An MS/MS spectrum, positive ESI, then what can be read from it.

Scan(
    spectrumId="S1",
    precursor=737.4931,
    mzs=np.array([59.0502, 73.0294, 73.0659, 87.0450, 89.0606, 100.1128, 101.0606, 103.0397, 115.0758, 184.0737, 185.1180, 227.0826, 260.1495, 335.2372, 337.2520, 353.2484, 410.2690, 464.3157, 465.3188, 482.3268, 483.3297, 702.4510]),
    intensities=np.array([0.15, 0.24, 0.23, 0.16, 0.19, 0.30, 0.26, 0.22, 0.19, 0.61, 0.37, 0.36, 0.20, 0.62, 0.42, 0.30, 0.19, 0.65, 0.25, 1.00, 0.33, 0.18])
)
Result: Small ions: 103.0397 C4H7O3+, 101.0606 C5H9O2+, 100.1128 C6H14N+, 89.0606 C4H9O2+, 87.0450 C4H7O2+, 73.0659 C4H9O+, 73.0294 C3H5O2+, 59.0502 C3H7O+. Commonly read as 89.0606 (polyethylene glycol unit), though other structures fit. Formula: undetermined. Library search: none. Eluted at 15.0 min.

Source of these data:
Species: Fusarium fujikuroi
MS platform: Q Exactive
Study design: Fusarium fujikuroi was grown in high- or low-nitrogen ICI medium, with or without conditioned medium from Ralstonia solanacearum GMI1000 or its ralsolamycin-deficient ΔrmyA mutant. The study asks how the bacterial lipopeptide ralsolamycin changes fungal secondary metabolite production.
This injection: treatment: conditioned medium of R. solanacearum ΔrmyA mutant (no ralsolamycin); material: culture extract; medium: high-nitrogen ICI medium (60 mM NH4NO3)
Study: Fusarium
Tags: Co-Culture 10% ICI 100% ICI
